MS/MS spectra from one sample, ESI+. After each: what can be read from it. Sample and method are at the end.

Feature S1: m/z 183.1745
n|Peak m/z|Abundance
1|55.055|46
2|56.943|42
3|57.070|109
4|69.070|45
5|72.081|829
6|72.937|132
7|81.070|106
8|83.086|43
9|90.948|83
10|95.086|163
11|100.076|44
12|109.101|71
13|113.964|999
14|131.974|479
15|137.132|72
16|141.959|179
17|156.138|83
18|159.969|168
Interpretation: Ion C12H23O+, likely [M+H]+ of C12H22O; structure open. Some main peaks are unassigned, so the spectrum may be mixed. RT 3.3 min.

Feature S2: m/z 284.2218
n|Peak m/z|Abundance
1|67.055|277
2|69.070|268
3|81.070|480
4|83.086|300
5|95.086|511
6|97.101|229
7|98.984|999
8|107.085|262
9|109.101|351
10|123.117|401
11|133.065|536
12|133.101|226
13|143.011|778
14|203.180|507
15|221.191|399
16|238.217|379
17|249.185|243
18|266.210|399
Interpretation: The ion is C16H30NO3+. Confidence 0.99. RT 3.6 min.
Peak formulas, by exact mass: 67.055 = C5H7+; 69.070 = C5H9+; 81.070 = C6H9+; 83.086 = C6H11+; 95.086 = C7H11+; 97.101 = C7H13+; 107.085 = C8H11+; 109.101 = C8H13+; 123.117 = C9H15+; 133.065 = C9H9O+; 133.101 = C10H13+; 203.180 = C15H23+ (loss of CH7NO3); 221.191 = C15H25O+ (loss of CH5NO2); 238.217 = C15H28NO+ (loss of CH2O2); 249.185 = C16H25O2+ (loss of H2O + NH3)

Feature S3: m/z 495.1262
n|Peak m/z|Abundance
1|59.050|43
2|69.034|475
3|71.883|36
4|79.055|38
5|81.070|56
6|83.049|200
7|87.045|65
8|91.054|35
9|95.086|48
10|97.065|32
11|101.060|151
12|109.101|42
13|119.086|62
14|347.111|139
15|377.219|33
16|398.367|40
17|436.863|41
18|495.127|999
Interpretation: Tentative formulas, best first: C24H24NaO10+ (83% of fragment height); C19H28O13P+ (83% of fragment height); C21H23N2O12+ (83% of fragment height). Small ions: 119.086 C9H11+, 109.101 C8H13+, 101.060 C5H9O2+, 97.065 C6H9O+, 95.086 C7H11+, 91.054 C7H7+, 87.045 C4H7O2+, 83.049 C5H7O+, 81.070 C6H9+, 79.055 C6H7+, 69.034 C4H5O+, 59.050 C3H7O+. RT 3.6 min.

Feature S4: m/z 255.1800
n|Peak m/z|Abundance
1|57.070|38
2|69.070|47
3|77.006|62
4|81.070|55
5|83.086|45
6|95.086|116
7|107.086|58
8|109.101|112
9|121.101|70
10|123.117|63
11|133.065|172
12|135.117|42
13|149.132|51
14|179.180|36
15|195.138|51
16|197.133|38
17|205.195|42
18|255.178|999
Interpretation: Small ions: 81.070 C6H9+, 69.070 C5H9+, 57.070 C4H9+. RT 3.7 min.

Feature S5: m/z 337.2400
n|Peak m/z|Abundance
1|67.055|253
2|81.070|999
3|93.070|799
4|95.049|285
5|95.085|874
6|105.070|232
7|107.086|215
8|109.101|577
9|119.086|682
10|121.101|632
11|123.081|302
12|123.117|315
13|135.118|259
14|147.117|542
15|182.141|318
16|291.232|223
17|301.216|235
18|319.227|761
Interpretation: Tentative formulas, best first: C17H37O4S+ (81% of fragment height). Small ions: 147.117 C11H15+, 135.118 C10H15+, 123.117 C9H15+, 121.101 C9H13+, 119.086 C9H11+, 109.101 C8H13+, 107.086 C8H11+, 105.070 C8H9+, 95.085 C7H11+, 95.049 C6H7O+, 93.070 C7H9+, 81.070 C6H9+, 67.055 C5H7+. RT 3.9 min.

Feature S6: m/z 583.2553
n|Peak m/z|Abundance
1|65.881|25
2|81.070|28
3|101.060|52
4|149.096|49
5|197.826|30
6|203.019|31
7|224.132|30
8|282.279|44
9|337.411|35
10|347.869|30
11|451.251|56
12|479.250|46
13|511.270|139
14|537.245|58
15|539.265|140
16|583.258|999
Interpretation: Best ion formula, uncertain: C27H44NaO10S+. Another ion of the same compound would help confirm this. Confidence 0.71. RT 4.0 min.
Peak formulas, by exact mass: 81.070 = C6H9+; 101.060 = C5H9O2+; 149.096 = C10H13O+; 203.019 = C7H7O7+; 511.270 = C25H44NaO7S+ (loss of C2O3); 539.265 = C26H44NaO8S+ (loss of CO2); 583.258 = C27H44NaO10S+ (precursor)

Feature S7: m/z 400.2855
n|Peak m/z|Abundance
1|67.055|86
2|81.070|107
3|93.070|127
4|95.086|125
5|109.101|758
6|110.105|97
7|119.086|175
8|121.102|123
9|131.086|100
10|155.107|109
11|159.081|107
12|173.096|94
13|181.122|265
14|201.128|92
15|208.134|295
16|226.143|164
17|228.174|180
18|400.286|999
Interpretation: Tentative formulas, best first: C25H38NO3+ (96% of fragment height). If right, neutral C25H37NO3, [M+H]+. Under C25H38NO3+: main product ions: 228.174 C16H22N+, 226.143 C12H20NO3+, 208.134 C12H18NO2+, 201.128 C14H17O+, 181.122 C11H17O2+, 173.096 C12H13O+, 159.081 C11H11O+, 155.107 C9H15O2+, 131.086 C10H11+, 121.102 C9H13+, 119.086 C9H11+, 109.101 C8H13+, 95.086 C7H11+, 93.070 C7H9+, 81.070 C6H9+, 67.055 C5H7+. RT 4.1 min.

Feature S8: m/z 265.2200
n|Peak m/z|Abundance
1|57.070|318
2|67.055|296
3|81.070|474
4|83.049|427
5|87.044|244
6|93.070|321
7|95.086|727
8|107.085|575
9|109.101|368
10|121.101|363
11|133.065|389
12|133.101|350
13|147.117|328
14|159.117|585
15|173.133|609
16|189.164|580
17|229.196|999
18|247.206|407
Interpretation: Small ions: 57.070 C4H9+. RT 4.3 min.

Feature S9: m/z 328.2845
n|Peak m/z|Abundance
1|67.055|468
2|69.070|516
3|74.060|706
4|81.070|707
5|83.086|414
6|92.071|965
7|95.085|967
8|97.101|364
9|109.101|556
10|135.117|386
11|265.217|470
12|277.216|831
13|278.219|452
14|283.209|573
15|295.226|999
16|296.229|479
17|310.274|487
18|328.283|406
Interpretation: The ion is C19H38NO3+. Confidence 1.00. RT 4.4 min.
Peak formulas, by exact mass: 67.055 = C5H7+; 69.070 = C5H9+; 81.070 = C6H9+; 83.086 = C6H11+; 95.085 = C7H11+; 97.101 = C7H13+; 109.101 = C8H13+; 135.117 = C10H15+; 265.217 = C17H29O2+ (loss of C2H9NO); 310.274 = C19H36NO2+ (loss of H2O); 328.283 = C19H38NO3+ (precursor)

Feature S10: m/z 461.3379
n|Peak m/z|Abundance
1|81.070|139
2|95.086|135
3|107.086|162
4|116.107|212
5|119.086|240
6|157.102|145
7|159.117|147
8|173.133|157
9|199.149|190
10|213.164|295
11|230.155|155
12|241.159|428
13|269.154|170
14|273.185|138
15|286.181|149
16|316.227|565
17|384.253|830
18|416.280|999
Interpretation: Best ion formula, uncertain: C27H45N2O4+. Confidence 0.59. RT 4.6 min.
Peak formulas, by exact mass: 81.070 = C6H9+; 95.086 = C7H11+; 107.086 = C8H11+; 116.107 = C6H14NO+; 119.086 = C9H11+; 157.102 = C12H13+; 159.117 = C12H15+; 173.133 = C13H17+; 199.149 = C15H19+; 213.164 = C16H21+; 230.155 = C15H20NO+; 241.159 = C17H21O+; 273.185 = C18H25O2+; 286.181 = C18H24NO2+; 316.227 = C20H30NO2+; 384.253 = C24H34NO3+ (loss of C3H11NO); 416.280 = C25H38NO4+ (loss of C2H7N)

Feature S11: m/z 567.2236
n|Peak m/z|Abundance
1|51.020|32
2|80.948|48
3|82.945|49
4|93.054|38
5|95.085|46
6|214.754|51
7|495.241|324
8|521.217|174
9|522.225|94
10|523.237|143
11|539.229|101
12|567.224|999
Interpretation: Tentative formulas, best first: C32H31N4O6+ (74% of fragment height). Neutral losses: CO to 539.229, CH2O2 to 521.217. Small ions: 95.085 C7H11+, 93.054 C3H9O3+. RT 4.6 min.

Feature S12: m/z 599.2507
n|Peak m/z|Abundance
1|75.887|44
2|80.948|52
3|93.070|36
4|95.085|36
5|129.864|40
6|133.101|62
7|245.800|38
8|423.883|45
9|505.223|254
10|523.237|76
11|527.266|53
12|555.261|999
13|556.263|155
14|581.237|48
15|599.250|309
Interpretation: Tentative formulas, best first: C32H39O11+ (60% of fragment height); C33H35N4O7+ (61% of fragment height). If right, neutral C32H38O11, [M+H]+. Under C32H39O11+: peaks explained: 581.237 C32H37O10+, 555.261 C31H39O9+, 527.266 C30H39O8+, 505.223 C30H33O7+, 133.101 C10H13+. Neutral losses: CO2 to 555.261. RT 4.7 min.

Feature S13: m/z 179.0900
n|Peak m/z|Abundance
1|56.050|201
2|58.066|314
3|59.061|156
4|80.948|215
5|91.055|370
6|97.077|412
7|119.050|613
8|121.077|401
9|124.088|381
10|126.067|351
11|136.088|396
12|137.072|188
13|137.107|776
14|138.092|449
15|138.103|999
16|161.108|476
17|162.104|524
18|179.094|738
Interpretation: Small ions: 97.077 C5H9N2+, 91.055 C7H7+, 59.061 C2H7N2+, 58.066 C3H8N+, 56.050 C3H6N+. Possible markers: 91.055 (benzyl or tropylium). RT 7.7 min.

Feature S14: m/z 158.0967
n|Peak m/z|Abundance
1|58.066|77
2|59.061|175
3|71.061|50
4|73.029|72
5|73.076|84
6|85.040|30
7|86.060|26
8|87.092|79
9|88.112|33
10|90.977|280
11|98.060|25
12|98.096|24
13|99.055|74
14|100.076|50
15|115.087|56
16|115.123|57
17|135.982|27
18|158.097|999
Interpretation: Unassigned. RT 8.2 min.

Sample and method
Source given for the study: environmental samples
Instrument: Q Exactive
Preparation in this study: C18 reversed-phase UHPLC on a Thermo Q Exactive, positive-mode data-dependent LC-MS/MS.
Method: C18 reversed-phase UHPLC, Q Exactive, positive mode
Title: EMP 500 Metabolomics
